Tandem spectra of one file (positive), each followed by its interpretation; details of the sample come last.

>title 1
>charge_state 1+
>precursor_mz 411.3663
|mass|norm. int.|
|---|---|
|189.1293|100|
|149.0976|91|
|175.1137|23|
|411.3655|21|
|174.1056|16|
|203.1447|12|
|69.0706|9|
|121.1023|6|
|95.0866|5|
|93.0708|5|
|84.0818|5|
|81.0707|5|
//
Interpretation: Likely formula C29H46O ([M+H]+, ion C29H47O+). A better scan would help confirm this. Estimated probability 0.73. RT = 445 s.
Chance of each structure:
CC(C)=CCCC(C)CCCC(C)=CCCC1(C)CCc2cc(C)c(C)c(C)c2O1 as [M+H]+ (7%)
CC(C)=CCCC(C)CCCC(C)CCCC1(C)CCc2c(C)c(O)c(C)c(C)c2O1 as [M+H-H2O]+ (4%)
not listed (89%)

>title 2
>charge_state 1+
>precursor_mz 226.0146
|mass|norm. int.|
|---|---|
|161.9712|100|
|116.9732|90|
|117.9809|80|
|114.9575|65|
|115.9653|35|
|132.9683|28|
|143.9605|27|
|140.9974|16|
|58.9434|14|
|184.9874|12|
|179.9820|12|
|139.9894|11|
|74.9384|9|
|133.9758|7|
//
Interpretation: Likely inorganic or metal-containing ion. Estimated probability 0.80. RT = 446 s

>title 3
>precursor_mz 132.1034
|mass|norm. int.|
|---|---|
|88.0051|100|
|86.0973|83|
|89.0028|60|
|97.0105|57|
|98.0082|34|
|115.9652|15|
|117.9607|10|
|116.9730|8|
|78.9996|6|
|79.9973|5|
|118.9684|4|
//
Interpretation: Mass differences fit CH2O2 to 86.0973. The ion is C6H14NO2+. A better scan would help confirm this. Some main peaks are unassigned, so the spectrum may be mixed. RT = 445 s

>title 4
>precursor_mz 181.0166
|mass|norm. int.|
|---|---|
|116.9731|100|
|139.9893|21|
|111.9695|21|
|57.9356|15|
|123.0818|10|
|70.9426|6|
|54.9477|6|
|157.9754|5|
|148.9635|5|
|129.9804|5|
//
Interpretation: Likely inorganic or metal-containing ion. Estimated probability 0.80. RT = 447 s

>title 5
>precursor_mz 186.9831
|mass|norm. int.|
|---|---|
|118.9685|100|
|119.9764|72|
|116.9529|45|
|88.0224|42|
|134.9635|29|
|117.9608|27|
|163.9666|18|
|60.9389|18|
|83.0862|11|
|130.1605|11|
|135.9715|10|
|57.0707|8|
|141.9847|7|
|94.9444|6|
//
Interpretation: Likely inorganic or metal-containing ion. Estimated probability 0.80. RT = 447 s

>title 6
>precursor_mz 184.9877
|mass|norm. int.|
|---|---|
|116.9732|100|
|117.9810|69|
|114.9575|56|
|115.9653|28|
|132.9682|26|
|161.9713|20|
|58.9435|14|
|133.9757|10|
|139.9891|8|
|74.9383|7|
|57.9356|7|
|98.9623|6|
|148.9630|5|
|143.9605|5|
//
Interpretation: Likely inorganic or metal-containing ion. Estimated probability 0.80. RT = 446 s

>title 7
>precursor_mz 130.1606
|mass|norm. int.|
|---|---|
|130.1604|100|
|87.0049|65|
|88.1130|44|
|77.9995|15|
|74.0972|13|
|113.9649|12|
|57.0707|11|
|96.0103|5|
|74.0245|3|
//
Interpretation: Mass differences fit C3H6 to 88.1130, C4H8 to 74.0972. The ion is C8H20N+. A better scan would help confirm this. RT = 446 s

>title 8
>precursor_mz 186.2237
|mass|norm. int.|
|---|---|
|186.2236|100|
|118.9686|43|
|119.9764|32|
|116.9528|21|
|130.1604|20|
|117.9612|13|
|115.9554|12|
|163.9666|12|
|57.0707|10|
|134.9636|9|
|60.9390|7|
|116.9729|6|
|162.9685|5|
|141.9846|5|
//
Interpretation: Mass differences fit C4H8 to 130.1604. The ion is C12H28N+. A better scan would help confirm this. RT = 448 s

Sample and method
Source: Mus musculus
MS platform: Q Exactive
Project: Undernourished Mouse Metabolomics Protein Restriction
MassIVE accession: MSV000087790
